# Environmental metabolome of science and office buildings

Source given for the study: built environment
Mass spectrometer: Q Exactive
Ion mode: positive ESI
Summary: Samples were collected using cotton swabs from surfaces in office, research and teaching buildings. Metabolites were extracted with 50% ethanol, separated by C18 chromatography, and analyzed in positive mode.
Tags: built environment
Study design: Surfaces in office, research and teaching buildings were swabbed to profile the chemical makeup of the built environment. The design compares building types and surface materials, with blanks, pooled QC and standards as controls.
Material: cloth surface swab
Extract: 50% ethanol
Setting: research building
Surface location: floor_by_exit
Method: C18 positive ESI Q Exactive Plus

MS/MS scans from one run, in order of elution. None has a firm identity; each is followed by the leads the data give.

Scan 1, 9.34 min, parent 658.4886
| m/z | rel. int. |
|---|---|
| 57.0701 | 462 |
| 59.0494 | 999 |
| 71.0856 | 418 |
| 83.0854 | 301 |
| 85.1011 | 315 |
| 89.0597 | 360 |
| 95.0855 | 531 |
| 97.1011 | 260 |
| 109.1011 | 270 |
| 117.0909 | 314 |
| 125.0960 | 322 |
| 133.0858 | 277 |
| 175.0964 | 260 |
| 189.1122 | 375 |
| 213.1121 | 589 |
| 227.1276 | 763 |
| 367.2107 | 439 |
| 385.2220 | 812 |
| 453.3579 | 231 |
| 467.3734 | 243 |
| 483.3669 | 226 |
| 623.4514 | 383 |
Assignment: Best ion formula, uncertain: C36H68NO9+.
Fragment ions: 57.0701 = C4H9+ | 59.0494 = C3H7O+ | 71.0856 = C5H11+ | 83.0854 = C6H11+ | 85.1011 = C6H13+ | 95.0855 = C7H11+ | 97.1011 = C7H13+ | 109.1011 = C8H13+ | 117.0909 = C6H13O2+ | 125.0960 = C8H13O+ | 175.0964 = C8H15O4+ | 189.1122 = C9H17O4+ | 213.1121 = C11H17O4+ | 227.1276 = C12H19O4+ | 385.2220 = C20H33O7+ | 453.3579 = C27H49O5+ | 467.3734 = C28H51O5+ | 483.3669 = C28H51O6+ | 623.4514 = C36H63O8+ (loss of H2O + NH3)

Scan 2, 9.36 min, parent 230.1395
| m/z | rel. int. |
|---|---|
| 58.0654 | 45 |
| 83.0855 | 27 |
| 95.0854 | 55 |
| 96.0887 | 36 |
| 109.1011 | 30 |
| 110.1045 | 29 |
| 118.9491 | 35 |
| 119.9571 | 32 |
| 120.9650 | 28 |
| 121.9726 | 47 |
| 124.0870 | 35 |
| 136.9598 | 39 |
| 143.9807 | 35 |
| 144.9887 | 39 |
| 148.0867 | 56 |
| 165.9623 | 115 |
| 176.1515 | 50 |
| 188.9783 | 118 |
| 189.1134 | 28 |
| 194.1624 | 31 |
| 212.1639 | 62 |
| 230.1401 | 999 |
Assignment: Ion formula C12H16N5+; adduct and structure open. This scan alone may not settle the call.

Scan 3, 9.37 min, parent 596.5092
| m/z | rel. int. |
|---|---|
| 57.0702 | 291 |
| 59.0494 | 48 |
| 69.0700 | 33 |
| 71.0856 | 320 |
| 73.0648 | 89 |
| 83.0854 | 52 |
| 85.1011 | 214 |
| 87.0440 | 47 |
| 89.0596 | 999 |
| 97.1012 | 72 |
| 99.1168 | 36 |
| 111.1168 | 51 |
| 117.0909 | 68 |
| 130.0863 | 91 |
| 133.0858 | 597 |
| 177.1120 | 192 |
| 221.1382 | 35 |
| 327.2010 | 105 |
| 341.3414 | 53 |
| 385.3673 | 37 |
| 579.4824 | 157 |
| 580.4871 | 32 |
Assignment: Tentatively CCCCCCCCCCCCCCCCCCOCCOCCOCCOCCOCCOCCOCCO or a related isomer (C32H66O8, [M+NH4]+).
Chance of each structure for C32H66O8 [M+NH4]+: CCCCCCCCCCCCCCCCCCOCCOCCOCCOCCOCCOCCOCCO: 0.51 | not listed: 0.49
Fragment ions: 57.0702 = C4H9+ | 59.0494 = C3H7O+ | 71.0856 = C5H11+ | 73.0648 = C4H9O+ | 83.0854 = C6H11+ | 85.1011 = C6H13+ | 87.0440 = C4H7O2+ | 97.1012 = C7H13+ | 111.1168 = C8H15+ | 117.0909 = C6H13O2+ | 327.2010 = C14H31O8+ | 579.4824 = C32H67O8+ (loss of NH3)
